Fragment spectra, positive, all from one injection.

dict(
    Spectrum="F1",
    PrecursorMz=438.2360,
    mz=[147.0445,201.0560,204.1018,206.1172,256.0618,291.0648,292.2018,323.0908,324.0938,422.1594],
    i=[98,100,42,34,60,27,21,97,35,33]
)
Tentatively Dicoumaroyl Spermidine, O=C(C=Cc1ccc(O)cc1)NCCCCNCCCNC(=O)C=Cc1ccc(O)cc1 or a related isomer (C25H31N3O4, [M+H]+). Estimated probability 0.56. Elutes at 3.3 min.
Ranked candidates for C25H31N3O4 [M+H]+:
  0.26 Dicoumaroyl Spermidine, O=C(C=Cc1ccc(O)cc1)NCCCCNCCCNC(=O)C=Cc1ccc(O)cc1
  0.11 O=C1CC(c2ccc(O)cc2)NCCCN(C(=O)C=Cc2ccc(O)cc2)CCCCN1
  0.03 O=C1CC(c2ccc(O)cc2)NCCCCN(C(=O)C=Cc2ccc(O)cc2)CCCN1 (in silico)
  0.60 other
Peaks:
  147.0445 C9H7O2+
  204.1018 C12H14NO2+
  206.1172 C12H16NO2+
  256.0618 C14H10NO4+
  292.2018 C16H26N3O2+

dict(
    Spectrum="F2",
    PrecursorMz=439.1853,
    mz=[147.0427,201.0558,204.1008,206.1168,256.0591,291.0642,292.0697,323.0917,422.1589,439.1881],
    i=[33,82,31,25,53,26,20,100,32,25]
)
Ion C24H27N2O6+, likely [M+H]+ of C24H26N2O6; structure open. Estimated probability 0.71. Elutes at 3.3 min.
Peaks:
  201.0558 C12H9O3+
  204.1008 C12H14NO2+
  206.1168 C12H16NO2+
  256.0591 C14H10NO4+
  291.0642 C18H11O4+
  292.0697 C13H12N2O6+•
  323.0917 C19H15O5+
  422.1589 C24H24NO6+ (loss of NH3)
  439.1881 precursor

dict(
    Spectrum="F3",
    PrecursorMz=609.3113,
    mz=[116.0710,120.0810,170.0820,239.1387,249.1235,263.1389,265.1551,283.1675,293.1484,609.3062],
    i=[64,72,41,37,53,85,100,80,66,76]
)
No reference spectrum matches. Formula: undetermined. Fragments with one fitting formula: 120.0810 C8H10N+, 116.0710 C5H10NO2+. Elutes at 3.3 min.

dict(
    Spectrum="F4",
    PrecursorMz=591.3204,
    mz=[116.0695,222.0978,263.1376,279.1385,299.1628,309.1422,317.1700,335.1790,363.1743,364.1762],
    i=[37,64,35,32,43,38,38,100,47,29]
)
Tentative composition C26H47N4O11+. This scan alone may not settle the call. Estimated probability 0.72. Elutes at 3.3 min.
Peaks:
  222.0978 C8H16NO6+
  263.1376 C14H19N2O3+
  279.1385 C19H19O2+
  299.1628 C19H23O3+
  317.1700 C14H25N2O6+
  335.1790 C14H27N2O7+

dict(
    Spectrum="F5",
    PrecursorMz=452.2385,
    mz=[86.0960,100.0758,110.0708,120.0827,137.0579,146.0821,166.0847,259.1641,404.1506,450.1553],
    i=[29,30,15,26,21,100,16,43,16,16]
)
Tentative composition C22H34N3O7+. Estimated probability 0.77. Elutes at 3.3 min.
Ranked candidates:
  0.05 CCC(C)C(NC(=O)C(NC(=O)C(C)O)C(C)O)C(=O)NC(Cc1ccccc1)C(=O)O as [M+H]+ (in silico)
  0.03 CCNC1CC(=O)OC1C(O)C(=O)NC(CC(C)C)C1Cc2cccc(O)c2C(=O)O1 as [M+NH4]+
  0.03 CCC(C)C(NC(=O)C(Cc1ccccc1)NC(=O)C(NC(=O)C(C)O)C(C)O)C(=O)O as [M+H]+ (in silico)
  0.89 other
Peaks:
  86.0960 C5H12N+
  100.0758 C5H10NO+
  110.0708 C5H8N3+
  137.0579 C6H7N3O+•
  146.0821 C6H12NO3+
  259.1641 C12H23N2O4+

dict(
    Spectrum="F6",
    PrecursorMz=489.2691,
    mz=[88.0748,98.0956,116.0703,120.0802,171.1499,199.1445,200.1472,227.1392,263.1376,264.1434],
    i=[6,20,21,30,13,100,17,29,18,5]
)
Tentative composition C25H37N4O6+. Estimated probability 0.54. Elutes at 3.4 min.
Peaks:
  88.0748 C4H10NO+
  98.0956 C6H12N+
  116.0703 C5H10NO2+
  120.0802 C8H10N+
  171.1499 C9H19N2O+
  199.1445 C10H19N2O2+
  227.1392 C11H19N2O3+
  263.1376 C14H19N2O3+

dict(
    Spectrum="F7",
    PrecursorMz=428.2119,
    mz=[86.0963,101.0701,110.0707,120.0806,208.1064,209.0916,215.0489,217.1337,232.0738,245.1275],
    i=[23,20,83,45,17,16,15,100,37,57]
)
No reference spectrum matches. Formula: undetermined. Fragments with one fitting formula: 120.0806 C8H10N+, 110.0707 C5H8N3+, 101.0701 C4H9N2O+, 86.0963 C5H12N+. Elutes at 3.4 min.

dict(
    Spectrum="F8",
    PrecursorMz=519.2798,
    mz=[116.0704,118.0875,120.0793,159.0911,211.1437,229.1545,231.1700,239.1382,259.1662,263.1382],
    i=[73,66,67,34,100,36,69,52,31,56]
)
Ion C26H39N4O7+, likely [M+H]+ of C26H38N4O7; structure open. This scan alone may not settle the call. Estimated probability 0.83. Elutes at 3.4 min.
Peaks:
  116.0704 C5H10NO2+
  159.0911 C10H11N2+
  211.1437 C11H19N2O2+
  229.1545 C11H21N2O3+
  231.1700 C11H23N2O3+
  239.1382 C12H19N2O3+
  259.1662 C12H23N2O4+
  263.1382 C14H19N2O3+

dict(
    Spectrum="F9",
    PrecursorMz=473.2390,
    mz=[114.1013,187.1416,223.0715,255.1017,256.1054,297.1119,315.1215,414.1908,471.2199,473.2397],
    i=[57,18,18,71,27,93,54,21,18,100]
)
Tentative composition C24H33N4O6+. Estimated probability 0.65. Elutes at 3.4 min.
Peaks:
  223.0715 C10H11N2O4+
  255.1017 C16H15O3+
  297.1119 C18H17O4+
  315.1215 C18H19O5+
  414.1908 C23H28NO6+ (loss of CH5N3)
  473.2397 precursor

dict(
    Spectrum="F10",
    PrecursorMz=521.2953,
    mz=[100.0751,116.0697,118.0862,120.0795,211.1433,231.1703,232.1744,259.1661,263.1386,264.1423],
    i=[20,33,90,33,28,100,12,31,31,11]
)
Tentative composition C26H41N4O7+. Estimated probability 0.66. Elutes at 3.4 min.
Peaks:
  100.0751 C5H10NO+
  116.0697 C5H10NO2+
  118.0862 C5H12NO2+
  120.0795 C8H10N+
  211.1433 C11H19N2O2+
  231.1703 C11H23N2O3+
  259.1661 C12H23N2O4+
  263.1386 C14H19N2O3+

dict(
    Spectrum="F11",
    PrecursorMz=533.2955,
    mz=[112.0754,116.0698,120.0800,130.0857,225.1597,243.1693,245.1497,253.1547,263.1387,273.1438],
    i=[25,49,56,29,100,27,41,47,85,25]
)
Ion C27H41N4O7+, likely [M+H]+ of C27H40N4O7; structure open. Estimated probability 0.89. Elutes at 3.4 min.
Peaks:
  112.0754 C6H10NO+
  116.0698 C5H10NO2+
  120.0800 C8H10N+
  130.0857 C6H12NO2+
  225.1597 C12H21N2O2+
  243.1693 C12H23N2O3+
  245.1497 C11H21N2O4+
  253.1547 C13H21N2O3+
  263.1387 C14H19N2O3+
  273.1438 C12H21N2O5+

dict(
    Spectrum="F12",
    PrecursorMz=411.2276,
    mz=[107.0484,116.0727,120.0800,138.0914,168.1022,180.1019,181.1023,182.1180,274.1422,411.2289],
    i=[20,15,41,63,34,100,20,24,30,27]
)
Ion C24H31N2O4+, likely [M+H]+ of C24H30N2O4; structure open. This scan alone may not settle the call. Estimated probability 0.83. Elutes at 3.5 min.
Peaks:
  107.0484 C7H7O+
  120.0800 C8H10N+
  138.0914 C8H12NO+
  168.1022 C9H14NO2+
  180.1019 C10H14NO2+
  182.1180 C10H16NO2+
  274.1422 C16H20NO3+

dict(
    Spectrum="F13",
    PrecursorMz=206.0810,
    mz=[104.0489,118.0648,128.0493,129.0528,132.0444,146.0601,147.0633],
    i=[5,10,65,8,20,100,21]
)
[M+H]+ of C11H11NO3; best candidate, uncertain: Methyl oxindole-3-acetate, COC(=O)CC1C(=O)Nc2ccccc21. Class: Indoles and derivatives. Estimated probability 0.68. Elutes at 3.5 min.
Ranked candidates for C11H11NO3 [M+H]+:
  0.68 Methyl oxindole-3-acetate, COC(=O)CC1C(=O)Nc2ccccc21
  0.04 2-(4-oxo-2,3-dihydro-1H-quinolin-2-yl)acetic acid, O=C(O)CC1CC(=O)c2ccccc2N1
  0.28 other
Peaks:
  104.0489 C7H6N+
  118.0648 C8H8N+ (loss of C3H4O3)
  128.0493 C9H6N+ (loss of C2H6O3)
  132.0444 C8H6NO+ (loss of C3H6O2)
  146.0601 C9H8NO+ (loss of C2H4O2)

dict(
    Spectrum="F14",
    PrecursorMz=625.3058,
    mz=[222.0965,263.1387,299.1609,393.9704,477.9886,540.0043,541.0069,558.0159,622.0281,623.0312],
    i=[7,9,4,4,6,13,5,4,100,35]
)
Ion C29H45N4O11+, likely [M+H]+ of C29H44N4O11; structure open. Some main peaks are unassigned, so the spectrum may be mixed. Elutes at 3.5 min.

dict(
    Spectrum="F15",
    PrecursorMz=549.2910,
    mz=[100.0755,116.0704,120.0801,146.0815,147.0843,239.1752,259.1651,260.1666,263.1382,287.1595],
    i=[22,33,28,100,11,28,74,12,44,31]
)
Tentative composition C27H41N4O8+. Estimated probability 0.63. Elutes at 3.5 min.
Peaks:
  100.0755 C5H10NO+
  116.0704 C5H10NO2+
  120.0801 C8H10N+
  146.0815 C6H12NO3+
  239.1752 C13H23N2O2+
  259.1651 C12H23N2O4+
  263.1382 C14H19N2O3+
  287.1595 C13H23N2O5+

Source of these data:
Organism: Mus musculus
MS platform: maXis
Study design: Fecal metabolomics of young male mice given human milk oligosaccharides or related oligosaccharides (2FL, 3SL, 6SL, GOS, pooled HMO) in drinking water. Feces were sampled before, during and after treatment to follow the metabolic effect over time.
Run details: material: feces; method: C18 reverse phase, positive ESI LC-MS/MS; treatment: drinking water only (control); time: day after treatment: d14; treatment stage: Post-treatment
Accession: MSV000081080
